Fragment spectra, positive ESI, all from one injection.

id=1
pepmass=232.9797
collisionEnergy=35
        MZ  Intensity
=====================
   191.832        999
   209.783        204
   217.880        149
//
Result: Reads as inorganic or metal-containing ion. (p = 0.65). Retention time: 21.6 min.

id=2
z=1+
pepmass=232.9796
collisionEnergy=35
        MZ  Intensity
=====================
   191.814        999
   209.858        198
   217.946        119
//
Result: Reads as inorganic or metal-containing ion. (p = 0.80). Retention time: 22.1 min.

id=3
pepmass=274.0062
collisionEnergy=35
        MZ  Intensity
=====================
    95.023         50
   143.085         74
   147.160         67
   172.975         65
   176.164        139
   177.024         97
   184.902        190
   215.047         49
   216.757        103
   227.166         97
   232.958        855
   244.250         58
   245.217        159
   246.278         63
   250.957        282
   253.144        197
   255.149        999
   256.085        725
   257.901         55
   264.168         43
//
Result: Unknown. Retention time: 22.2 min.

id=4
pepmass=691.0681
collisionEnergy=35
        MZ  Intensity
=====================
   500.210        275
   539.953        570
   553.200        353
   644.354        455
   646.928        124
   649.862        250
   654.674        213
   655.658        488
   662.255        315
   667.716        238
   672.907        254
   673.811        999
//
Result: Reads as inorganic or metal-containing ion. (p = 0.65) The spectrum may be mixed. Retention time: 22.5 min.

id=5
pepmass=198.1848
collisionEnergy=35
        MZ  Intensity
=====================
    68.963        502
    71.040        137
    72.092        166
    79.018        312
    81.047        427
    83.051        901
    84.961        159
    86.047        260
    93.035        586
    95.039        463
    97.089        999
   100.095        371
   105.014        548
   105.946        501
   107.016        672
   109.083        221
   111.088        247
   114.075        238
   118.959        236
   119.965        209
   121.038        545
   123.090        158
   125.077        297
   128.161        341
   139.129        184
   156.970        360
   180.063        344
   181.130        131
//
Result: Ion formula probably C12H24NO+. Much of the strong signal is not assigned to this ion. Retention time: 22.7 min.

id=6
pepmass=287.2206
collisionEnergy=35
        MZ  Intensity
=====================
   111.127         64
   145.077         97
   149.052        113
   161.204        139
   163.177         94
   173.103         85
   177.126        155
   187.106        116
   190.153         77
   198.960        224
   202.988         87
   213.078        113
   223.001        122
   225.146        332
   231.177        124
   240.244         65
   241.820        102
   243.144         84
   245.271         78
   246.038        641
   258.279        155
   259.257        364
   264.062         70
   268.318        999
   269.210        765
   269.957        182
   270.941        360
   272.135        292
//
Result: Precursor loses H2O to 269.210. Low-mass fragments fit 173.103 C6H13N4O2+. Retention time: 23.1 min.

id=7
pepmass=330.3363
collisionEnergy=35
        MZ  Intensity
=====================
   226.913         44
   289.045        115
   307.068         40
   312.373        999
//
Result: Ion formula probably C20H44NO2+. Much of the strong signal is not assigned to this ion. Retention time: 23.1 min.

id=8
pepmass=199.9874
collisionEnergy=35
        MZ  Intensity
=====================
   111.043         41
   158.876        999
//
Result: Reads as inorganic or metal-containing ion. (p = 0.80). Retention time: 23.2 min.

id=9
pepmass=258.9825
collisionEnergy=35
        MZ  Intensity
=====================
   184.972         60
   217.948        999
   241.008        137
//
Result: Reads as inorganic or metal-containing ion. (p = 0.65). Retention time: 23.4 min.

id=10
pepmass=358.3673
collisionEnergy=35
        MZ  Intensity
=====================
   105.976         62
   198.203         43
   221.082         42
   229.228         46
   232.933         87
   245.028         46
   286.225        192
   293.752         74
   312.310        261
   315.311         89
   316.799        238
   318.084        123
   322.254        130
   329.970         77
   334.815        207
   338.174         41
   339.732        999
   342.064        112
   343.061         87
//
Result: Ion formula probably C22H48NO2+. Much of the strong signal is not assigned to this ion. Retention time: 24.0 min.

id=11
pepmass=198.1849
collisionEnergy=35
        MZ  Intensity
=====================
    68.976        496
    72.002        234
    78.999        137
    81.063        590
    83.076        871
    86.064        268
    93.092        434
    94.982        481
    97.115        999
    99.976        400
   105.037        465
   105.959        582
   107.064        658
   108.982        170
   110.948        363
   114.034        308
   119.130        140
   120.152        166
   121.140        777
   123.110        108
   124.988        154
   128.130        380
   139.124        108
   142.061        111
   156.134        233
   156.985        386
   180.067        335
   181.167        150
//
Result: Ion formula probably C12H24NO+. Much of the strong signal is not assigned to this ion. Retention time: 24.0 min.

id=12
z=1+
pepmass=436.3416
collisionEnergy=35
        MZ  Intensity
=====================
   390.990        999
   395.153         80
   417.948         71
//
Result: Ion formula probably C26H46NO4+. This scan alone may not settle the call. Much of the strong signal is not assigned to this ion. Retention time: 24.1 min.

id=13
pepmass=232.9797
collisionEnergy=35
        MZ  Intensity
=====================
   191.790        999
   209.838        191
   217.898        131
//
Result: Reads as inorganic or metal-containing ion. This scan alone may not settle the call. (p = 0.78). Retention time: 24.2 min.

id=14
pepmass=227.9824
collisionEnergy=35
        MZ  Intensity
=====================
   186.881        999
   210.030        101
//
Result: Reads as inorganic or metal-containing ion. (p = 0.65). Retention time: 24.3 min.

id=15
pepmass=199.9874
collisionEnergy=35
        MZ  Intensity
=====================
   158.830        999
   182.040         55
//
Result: Reads as inorganic or metal-containing ion. (p = 0.65). Retention time: 24.3 min.

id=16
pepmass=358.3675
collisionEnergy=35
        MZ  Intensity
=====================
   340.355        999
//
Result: Ion formula probably C22H48NO2+. Retention time: 24.4 min.

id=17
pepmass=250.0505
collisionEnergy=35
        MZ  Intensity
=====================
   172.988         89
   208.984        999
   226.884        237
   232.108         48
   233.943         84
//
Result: Reads as inorganic or metal-containing ion. (p = 0.65). Retention time: 24.4 min.

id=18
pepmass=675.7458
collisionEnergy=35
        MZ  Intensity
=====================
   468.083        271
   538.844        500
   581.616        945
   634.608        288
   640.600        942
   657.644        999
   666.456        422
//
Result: Reads as inorganic or metal-containing ion. (p = 0.65). Retention time: 24.5 min.

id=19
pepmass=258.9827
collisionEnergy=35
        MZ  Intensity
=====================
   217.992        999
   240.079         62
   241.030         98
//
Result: Ion formula probably C7H8BrN4O2+. Much of the strong signal is not assigned to this ion. Retention time: 24.8 min.

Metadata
Instrument: LTQ-FT (Thermo Fisher Scientific)
Sample metadata: a blank or control run
Title: LC-MS analysis of parsley
